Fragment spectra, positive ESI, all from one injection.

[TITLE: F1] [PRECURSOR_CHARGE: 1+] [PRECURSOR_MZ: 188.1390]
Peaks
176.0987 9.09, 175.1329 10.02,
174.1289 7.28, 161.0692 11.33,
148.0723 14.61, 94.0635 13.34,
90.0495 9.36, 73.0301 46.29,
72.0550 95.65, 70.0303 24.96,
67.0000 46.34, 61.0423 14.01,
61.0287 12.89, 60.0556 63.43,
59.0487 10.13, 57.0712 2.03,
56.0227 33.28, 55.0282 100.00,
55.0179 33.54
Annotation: Ion C8H18N3O2+, likely [M+H]+ of C8H17N3O2; structure open. This scan alone may not settle the call. Estimated probability 0.76. tR 1.0 min.
Assigned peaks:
  61.0287: C2H5O2+
  59.0487: C3H7O+
  55.0282: C2H3N2+
  55.0179: C3H3O+

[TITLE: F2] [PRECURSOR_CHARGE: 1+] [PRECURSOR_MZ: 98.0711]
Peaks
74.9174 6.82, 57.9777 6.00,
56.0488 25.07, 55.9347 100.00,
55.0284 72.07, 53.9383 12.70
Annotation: Ion C4H8N3+, likely [M+H]+ of C4H7N3; structure open. Much of the strong signal is not assigned to this ion. tR 1.0 min.

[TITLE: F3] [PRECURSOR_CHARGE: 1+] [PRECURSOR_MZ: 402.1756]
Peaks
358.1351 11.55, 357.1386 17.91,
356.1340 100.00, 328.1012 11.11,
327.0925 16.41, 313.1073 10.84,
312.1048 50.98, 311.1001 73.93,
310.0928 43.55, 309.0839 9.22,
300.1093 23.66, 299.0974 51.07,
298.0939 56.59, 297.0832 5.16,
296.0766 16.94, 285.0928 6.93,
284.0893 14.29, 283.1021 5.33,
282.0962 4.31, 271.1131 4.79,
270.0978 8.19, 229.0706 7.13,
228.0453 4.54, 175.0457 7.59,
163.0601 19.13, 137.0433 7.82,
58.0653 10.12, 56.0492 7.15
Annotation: Precursor loses C2H6O to 356.1340. Small ions: 58.0653 C3H8N+, 56.0492 C3H6N+. No formula scored well. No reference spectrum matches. tR 1.0 min.

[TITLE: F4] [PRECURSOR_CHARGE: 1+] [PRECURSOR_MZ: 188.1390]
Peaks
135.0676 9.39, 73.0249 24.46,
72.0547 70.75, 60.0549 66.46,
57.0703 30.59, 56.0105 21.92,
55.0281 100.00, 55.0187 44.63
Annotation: Ion C8H18N3O2+, likely [M+H]+ of C8H17N3O2; structure open. This scan alone may not settle the call. Estimated probability 0.76. tR 1.0 min.
Assigned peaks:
  57.0703: C4H9+
  55.0281: C2H3N2+
  55.0187: C3H3O+

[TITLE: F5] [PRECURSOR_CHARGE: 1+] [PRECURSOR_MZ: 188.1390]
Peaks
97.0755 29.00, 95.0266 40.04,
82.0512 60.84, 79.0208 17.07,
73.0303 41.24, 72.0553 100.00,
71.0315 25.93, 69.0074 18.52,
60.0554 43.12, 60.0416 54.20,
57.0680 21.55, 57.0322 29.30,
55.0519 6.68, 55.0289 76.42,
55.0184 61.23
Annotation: Ion C8H18N3O2+, likely [M+H]+ of C8H17N3O2; structure open. This scan alone may not settle the call. Estimated probability 0.76. tR 1.0 min.
Assigned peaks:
  97.0755: C5H9N2+ (C3H9NO2 lost)
  69.0074: C2HN2O+
  55.0289: C2H3N2+
  55.0184: C3H3O+

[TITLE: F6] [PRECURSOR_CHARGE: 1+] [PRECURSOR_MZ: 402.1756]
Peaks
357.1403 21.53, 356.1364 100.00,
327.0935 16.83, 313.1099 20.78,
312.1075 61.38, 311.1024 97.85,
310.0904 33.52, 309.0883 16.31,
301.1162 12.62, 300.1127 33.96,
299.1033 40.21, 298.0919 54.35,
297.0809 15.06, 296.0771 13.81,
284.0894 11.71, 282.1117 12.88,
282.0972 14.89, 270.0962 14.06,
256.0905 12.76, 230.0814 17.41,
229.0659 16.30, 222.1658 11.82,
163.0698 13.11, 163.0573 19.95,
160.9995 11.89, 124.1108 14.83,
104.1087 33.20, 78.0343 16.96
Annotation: Precursor loses C2H6O to 356.1364. Small ions: 78.0343 C5H4N+. No formula scored well. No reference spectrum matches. tR 1.1 min.

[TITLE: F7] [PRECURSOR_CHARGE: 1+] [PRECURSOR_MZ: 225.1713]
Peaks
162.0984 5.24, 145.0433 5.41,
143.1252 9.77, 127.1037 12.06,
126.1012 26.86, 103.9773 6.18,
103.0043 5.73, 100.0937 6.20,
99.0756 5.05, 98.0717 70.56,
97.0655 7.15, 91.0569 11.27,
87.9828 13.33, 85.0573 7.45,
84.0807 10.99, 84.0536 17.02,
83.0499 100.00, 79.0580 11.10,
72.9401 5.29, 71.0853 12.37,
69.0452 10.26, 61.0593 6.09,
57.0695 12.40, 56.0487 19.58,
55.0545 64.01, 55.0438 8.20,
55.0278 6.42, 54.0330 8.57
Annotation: Small ions: 84.0807 C5H10N+, 69.0452 C3H5N2+, 56.0487 C3H6N+, 55.0278 C2H3N2+, 54.0330 C3H4N+. Formula candidates: C11H21N4O+ 0.14. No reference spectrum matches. tR 1.1 min.

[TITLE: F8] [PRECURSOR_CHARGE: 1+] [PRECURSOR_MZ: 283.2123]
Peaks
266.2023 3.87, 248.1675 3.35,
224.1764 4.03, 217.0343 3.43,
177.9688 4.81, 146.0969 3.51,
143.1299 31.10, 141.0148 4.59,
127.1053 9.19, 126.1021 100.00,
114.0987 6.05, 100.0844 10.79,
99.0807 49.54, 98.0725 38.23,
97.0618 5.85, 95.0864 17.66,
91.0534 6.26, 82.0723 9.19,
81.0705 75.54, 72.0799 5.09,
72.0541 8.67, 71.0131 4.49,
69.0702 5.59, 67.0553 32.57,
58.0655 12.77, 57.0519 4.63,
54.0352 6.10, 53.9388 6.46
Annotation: Small ions: 95.0864 C7H11+, 81.0705 C6H9+, 72.0799 C4H10N+, 72.0541 C2H6N3+, 69.0702 C5H9+, 67.0553 C5H7+, 58.0655 C3H8N+, 54.0352 C3H4N+. Formula candidates: C14H27N4O2+ 0.24. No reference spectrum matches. tR 1.1 min.

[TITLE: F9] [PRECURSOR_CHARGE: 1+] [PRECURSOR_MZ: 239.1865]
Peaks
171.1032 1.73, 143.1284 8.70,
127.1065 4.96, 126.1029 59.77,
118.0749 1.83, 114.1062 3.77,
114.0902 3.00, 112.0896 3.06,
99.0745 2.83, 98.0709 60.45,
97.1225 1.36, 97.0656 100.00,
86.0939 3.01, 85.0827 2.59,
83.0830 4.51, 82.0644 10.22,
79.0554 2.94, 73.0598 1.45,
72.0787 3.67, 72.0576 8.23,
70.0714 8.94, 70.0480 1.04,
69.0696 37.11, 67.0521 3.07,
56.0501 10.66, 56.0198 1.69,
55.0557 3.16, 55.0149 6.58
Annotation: Small ions: 56.0501 C3H6N+. Formula candidates: C12H23N4O+ 0.23. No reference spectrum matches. tR 1.1 min.

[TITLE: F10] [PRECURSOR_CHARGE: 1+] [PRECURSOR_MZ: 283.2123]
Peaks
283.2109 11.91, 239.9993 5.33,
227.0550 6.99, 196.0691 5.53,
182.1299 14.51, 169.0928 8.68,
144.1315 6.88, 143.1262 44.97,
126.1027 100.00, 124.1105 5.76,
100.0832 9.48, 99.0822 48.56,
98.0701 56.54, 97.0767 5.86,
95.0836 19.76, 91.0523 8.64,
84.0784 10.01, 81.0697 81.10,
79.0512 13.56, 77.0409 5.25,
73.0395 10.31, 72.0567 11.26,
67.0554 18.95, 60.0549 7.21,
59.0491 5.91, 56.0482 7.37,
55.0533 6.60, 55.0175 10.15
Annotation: Small ions: 97.0767 C5H9N2+, 81.0697 C6H9+, 73.0395 C2H5N2O+, 67.0554 C5H7+, 59.0491 C3H7O+, 56.0482 C3H6N+, 55.0533 C4H7+, 55.0175 C3H3O+. Formula candidates: C14H27N4O2+ 0.11. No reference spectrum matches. tR 1.1 min.

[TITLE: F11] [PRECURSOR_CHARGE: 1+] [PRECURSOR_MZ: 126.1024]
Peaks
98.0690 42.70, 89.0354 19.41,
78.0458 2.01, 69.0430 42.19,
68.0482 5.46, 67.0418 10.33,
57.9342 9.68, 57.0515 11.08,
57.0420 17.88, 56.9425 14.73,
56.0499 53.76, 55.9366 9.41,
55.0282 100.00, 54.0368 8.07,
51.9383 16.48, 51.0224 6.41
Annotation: Best ion formula, uncertain: C6H12N3+. The call may need more than this one scan. Much of the strong signal is not assigned to this ion. tR 1.1 min.

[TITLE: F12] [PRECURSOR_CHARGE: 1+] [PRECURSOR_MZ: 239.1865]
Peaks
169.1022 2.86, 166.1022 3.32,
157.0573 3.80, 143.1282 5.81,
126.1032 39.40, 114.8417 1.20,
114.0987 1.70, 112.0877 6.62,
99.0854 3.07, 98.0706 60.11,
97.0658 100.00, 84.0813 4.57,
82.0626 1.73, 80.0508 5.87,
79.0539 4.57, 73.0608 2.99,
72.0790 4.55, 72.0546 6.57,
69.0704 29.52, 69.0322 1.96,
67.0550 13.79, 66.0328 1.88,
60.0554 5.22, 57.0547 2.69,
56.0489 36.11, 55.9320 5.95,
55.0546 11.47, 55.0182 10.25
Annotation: Small ions: 80.0508 C5H6N+, 72.0546 C2H6N3+, 56.0489 C3H6N+. Formula candidates: C12H23N4O+ 0.19. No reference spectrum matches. tR 1.1 min.

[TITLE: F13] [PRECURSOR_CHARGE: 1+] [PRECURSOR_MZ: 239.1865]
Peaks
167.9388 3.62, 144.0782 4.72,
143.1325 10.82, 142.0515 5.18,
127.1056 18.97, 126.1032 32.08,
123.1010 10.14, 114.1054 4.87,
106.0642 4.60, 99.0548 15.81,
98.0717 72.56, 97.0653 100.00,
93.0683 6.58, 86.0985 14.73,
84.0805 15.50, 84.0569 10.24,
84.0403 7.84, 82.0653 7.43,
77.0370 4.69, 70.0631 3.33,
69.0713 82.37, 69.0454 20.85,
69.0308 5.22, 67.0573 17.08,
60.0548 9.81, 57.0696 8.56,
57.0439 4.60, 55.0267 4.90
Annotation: Small ions: 84.0805 C5H10N+, 82.0653 C5H8N+, 69.0454 C3H5N2+. Formula candidates: C12H23N4O+ 0.19. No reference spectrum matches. tR 1.1 min.

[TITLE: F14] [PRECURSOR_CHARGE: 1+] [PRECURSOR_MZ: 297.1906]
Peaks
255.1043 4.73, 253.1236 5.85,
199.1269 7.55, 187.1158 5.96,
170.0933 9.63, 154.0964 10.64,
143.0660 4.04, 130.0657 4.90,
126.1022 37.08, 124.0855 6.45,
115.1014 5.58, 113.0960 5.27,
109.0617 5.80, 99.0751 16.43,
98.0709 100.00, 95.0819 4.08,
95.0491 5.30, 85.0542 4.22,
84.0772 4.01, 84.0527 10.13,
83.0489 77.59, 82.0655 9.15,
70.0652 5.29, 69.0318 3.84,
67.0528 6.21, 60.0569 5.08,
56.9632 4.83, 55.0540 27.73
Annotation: Small ions: 82.0655 C5H8N+, 70.0652 C4H8N+, 55.0540 C4H7+. Formula candidates: C14H25N4O3+ 0.17. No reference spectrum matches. tR 1.1 min.

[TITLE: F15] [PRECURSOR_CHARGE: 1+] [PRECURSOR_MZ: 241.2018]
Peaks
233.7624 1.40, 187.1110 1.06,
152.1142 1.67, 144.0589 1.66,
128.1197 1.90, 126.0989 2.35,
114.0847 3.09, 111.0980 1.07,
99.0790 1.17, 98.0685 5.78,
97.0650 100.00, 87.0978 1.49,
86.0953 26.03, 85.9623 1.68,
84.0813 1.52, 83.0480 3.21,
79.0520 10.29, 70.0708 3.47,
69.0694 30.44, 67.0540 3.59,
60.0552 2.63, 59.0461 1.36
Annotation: Small ions: 86.0953 C5H12N+. Formula candidates: C12H25N4O+ 0.35. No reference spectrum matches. tR 1.2 min.

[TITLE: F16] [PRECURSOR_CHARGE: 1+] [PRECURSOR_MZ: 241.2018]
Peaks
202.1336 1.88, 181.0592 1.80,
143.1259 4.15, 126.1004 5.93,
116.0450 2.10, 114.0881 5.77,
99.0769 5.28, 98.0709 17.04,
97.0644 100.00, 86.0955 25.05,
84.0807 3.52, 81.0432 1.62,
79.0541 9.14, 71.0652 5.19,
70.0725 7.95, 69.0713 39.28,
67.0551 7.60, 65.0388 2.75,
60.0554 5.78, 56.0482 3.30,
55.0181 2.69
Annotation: Small ions: 86.0955 C5H12N+. No formula scored well. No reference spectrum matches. tR 1.2 min.

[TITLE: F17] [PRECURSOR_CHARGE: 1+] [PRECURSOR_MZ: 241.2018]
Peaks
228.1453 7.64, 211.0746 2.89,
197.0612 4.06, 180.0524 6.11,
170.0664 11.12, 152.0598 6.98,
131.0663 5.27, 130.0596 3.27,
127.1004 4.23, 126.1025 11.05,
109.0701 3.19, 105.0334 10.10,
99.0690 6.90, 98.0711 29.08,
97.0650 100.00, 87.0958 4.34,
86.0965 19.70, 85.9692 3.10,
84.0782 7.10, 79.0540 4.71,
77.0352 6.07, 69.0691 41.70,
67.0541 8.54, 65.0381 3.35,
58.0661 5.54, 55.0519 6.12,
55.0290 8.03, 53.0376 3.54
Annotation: Small ions: 86.0965 C5H12N+, 58.0661 C3H8N+, 55.0290 C2H3N2+. Formula candidates: C12H25N4O+ 0.16. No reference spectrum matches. tR 1.2 min.

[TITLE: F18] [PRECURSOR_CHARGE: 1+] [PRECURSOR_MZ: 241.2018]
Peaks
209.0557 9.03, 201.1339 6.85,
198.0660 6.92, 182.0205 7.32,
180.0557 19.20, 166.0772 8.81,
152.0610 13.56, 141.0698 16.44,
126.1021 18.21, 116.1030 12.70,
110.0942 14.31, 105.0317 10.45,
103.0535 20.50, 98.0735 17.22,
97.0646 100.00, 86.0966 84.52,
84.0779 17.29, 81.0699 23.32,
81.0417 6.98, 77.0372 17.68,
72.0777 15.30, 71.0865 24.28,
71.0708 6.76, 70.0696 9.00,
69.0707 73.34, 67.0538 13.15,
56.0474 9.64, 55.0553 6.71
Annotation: Small ions: 86.0966 C5H12N+. Formula candidates: C12H25N4O+ 0.26. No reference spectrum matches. tR 1.2 min.

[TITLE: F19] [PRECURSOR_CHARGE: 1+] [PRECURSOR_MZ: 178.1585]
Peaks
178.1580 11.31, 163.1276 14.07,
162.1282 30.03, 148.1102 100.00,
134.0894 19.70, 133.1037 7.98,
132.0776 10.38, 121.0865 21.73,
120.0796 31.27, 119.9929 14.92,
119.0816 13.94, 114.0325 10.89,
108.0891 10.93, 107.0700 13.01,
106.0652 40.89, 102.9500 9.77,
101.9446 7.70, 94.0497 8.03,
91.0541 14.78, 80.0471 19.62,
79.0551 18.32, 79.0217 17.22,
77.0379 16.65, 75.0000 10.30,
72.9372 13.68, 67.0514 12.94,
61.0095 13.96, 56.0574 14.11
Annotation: Ion C12H20N+, likely [M+H]+ of C12H19N; structure open. Much of the strong signal is not assigned to this ion. tR 1.2 min.

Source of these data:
Study organism: Marine sponges, algae and tunicates
Study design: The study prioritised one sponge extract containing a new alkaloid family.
Sample: method: UPLC-QTOF MS/MS, Agilent 6545; material: marine sponge n-BuOH extract; extract: n-BuOH partition of EtOH extract
Project: Marine Specimens Lab
MassIVE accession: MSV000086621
